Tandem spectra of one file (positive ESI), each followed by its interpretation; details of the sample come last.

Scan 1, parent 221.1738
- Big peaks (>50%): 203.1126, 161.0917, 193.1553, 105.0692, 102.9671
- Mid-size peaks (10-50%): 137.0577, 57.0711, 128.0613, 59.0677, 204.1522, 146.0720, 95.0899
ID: No confident match or formula. Elutes at 3.3 min.

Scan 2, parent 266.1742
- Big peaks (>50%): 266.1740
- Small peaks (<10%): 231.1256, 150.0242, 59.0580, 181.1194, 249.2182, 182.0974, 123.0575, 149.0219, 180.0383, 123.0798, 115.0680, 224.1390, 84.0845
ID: Tentative composition C13H25NNaO3+. Another ion of the same compound would help confirm this. Elutes at 3.3 min.

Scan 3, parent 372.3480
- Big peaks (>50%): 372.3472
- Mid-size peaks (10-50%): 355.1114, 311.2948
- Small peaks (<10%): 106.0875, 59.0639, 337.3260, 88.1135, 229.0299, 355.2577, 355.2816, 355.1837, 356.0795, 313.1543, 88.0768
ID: Tentative composition C22H46NO3+. Elutes at 3.1 min.

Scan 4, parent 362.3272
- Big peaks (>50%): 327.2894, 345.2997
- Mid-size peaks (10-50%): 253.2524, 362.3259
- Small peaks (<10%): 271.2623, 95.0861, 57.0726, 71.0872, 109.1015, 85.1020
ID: Probably MG 17:0, C20H40O4, as [M+NH4]+. Confidence 0.83. Elutes at 3.2 min.
Peaks:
253.2524: C17H33O+
271.2623: C17H35O2+
327.2894: C20H39O3+
345.2997: C20H41O4+
362.3259: C20H44NO4+ (precursor)

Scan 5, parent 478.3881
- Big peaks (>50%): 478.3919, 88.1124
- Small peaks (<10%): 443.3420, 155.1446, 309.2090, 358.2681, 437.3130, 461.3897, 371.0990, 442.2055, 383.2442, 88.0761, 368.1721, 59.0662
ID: Composition C29H52NO4+; not identified further. This scan alone may not settle the call. Confidence 0.95. Elutes at 3.1 min.
Peaks:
88.1124: C5H14N+
478.3919: C29H52NO4+ (precursor)

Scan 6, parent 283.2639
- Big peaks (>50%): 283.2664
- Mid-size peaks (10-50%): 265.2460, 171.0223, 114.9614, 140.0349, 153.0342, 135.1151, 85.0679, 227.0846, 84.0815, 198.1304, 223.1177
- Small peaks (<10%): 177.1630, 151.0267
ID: Unknown. Elutes at 3.1 min.

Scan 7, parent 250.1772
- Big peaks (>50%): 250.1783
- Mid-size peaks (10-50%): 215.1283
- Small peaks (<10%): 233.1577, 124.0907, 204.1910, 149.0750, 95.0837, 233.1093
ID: Composition C13H25NNaO2+; not identified further. Another ion of the same compound would help confirm this. Elutes at 3.3 min.

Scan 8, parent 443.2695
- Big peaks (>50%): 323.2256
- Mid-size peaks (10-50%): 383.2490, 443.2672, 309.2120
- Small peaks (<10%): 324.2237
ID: Mass differences fit C2H4O2 to 383.2490. Formula candidates: C21H39N4O4S+, score 0.09. Elutes at 3.3 min.

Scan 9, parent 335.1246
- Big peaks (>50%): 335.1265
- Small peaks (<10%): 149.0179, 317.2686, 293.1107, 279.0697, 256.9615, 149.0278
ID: Tentative composition C19H20NaO4+. This scan alone may not settle the call. Elutes at 3.1 min.

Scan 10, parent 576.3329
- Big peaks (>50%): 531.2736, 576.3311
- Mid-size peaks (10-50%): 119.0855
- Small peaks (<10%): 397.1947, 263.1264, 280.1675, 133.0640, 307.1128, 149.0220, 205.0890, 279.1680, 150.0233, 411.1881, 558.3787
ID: Mass differences fit C2H7N to 531.2736. Low-mass fragments fit 119.0855 C9H11+. Elutes at 3.1 min.

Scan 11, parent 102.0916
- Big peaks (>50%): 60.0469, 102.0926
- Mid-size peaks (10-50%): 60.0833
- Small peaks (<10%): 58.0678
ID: Tentative composition C5H12NO+. Elutes at 3.2 min.

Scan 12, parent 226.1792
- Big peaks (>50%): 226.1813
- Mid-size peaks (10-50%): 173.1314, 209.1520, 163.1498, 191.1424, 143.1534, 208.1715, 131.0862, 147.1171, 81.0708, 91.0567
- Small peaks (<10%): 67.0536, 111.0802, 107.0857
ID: Composition C13H24NO2+; not identified further. This scan alone may not settle the call. Elutes at 3.1 min.

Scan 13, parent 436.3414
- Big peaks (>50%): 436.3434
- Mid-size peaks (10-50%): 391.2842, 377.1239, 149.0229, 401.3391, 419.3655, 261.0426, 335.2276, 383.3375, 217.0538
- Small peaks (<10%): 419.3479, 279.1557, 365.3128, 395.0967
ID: Tentative composition C26H46NO4+. Elutes at 3.1 min.

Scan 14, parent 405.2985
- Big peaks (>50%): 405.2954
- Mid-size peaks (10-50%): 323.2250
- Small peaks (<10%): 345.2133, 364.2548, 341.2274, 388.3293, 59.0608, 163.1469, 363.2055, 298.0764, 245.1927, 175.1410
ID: Tentative composition C23H42NaO4+. Another ion of the same compound would help confirm this. Elutes at 3.3 min.

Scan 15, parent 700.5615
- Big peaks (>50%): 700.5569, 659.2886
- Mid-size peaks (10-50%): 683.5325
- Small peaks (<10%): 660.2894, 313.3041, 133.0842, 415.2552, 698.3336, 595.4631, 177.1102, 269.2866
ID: Tentative composition C36H78NO11+. Elutes at 3.2 min.

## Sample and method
Run type: pooled QC
Method: positive mode QTOF lipidomics
Study: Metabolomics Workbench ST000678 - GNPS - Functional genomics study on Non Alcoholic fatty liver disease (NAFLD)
Keywords: Metabolomics Workbench, ST000678, MS analysis
